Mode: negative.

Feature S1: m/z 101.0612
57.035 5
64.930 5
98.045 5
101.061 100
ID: Ion C5H9O2-, likely [M-H]- of C5H10O2; structure open. The spectrum may be mixed. tR 3.3 min. Collision energy 40.

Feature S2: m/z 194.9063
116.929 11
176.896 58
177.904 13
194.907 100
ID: Likely inorganic or metal-containing ion. tR 3.2 min. Collision energy 40.

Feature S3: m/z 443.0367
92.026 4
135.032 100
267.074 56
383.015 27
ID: Formula candidates: C17H17Cl2N4O4S- 0.22. Mass differences fit C2H4O2 to 383.015. tR 3.3 min. Collision energy 40.

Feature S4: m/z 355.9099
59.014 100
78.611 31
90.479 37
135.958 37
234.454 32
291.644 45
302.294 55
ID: Likely inorganic or metal-containing ion. A better scan would help confirm this. tR 3.3 min. Collision energy 40.

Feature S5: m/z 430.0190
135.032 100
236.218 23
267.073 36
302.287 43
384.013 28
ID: Mass differences fit CH2O2 to 384.013. tR 3.2 min. Collision energy 40.

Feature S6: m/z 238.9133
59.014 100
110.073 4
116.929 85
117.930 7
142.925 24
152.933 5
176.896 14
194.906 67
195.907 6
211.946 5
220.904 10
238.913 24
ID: Likely inorganic or metal-containing ion. The spectrum may be mixed. tR 3.2 min. Collision energy 40.

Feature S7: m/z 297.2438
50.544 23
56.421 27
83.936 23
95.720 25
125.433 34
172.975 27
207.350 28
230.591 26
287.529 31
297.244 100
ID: Ion formula probably C18H33O3-. A better scan would help confirm this. Much of the strong signal is not assigned to this ion. tR 3.3 min. Collision energy 40.

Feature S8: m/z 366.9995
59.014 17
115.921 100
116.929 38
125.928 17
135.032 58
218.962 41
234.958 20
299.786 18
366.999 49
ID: Likely inorganic or metal-containing ion. tR 3.2 min. Collision energy 40.

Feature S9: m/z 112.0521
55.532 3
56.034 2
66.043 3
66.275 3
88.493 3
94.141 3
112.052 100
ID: Ion formula probably C4H6N3O-. A better scan would help confirm this. tR 3.2 min. Collision energy 40.

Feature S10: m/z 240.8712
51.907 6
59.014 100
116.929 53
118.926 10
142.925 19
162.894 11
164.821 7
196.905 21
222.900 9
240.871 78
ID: Likely inorganic or metal-containing ion. The spectrum may be mixed. tR 3.2 min. Collision energy 40.

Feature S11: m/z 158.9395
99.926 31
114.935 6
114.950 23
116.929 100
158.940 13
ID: Likely inorganic or metal-containing ion. tR 3.2 min. Collision energy 40.

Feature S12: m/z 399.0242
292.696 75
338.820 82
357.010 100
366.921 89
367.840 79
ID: Likely inorganic or metal-containing ion. tR 3.2 min. Collision energy 40.

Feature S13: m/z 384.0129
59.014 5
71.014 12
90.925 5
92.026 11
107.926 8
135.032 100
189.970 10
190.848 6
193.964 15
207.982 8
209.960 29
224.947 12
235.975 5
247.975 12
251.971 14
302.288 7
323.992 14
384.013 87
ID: Mass differences fit C2H4O2 to 323.992, C5H8O4 to 251.971. tR 3.3 min. Collision energy 40.

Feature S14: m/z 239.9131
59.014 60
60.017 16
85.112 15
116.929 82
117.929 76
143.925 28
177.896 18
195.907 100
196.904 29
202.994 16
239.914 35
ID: Likely inorganic or metal-containing ion. tR 3.3 min. Collision energy 40.

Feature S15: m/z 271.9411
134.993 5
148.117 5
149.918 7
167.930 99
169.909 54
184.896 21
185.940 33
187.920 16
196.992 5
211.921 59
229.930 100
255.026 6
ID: Likely inorganic or metal-containing ion. tR 3.3 min. Collision energy 40.

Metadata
Organism: Mus musculus
Mass spectrometer: Thermo Q Exactive HF hybrid Orbitrap
Study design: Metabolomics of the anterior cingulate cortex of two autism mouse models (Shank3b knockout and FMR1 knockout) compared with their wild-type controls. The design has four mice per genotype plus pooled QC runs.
Material: anterior cingulate cortex
Genotype: Shank3b knockout
Sample: chromatography: Reversed phase; Thermo Hypersil GOLD aQ (100 x 2.1mm,1.9um); sample source: Anterior Cingulate Cortex; treatment: KO
Study: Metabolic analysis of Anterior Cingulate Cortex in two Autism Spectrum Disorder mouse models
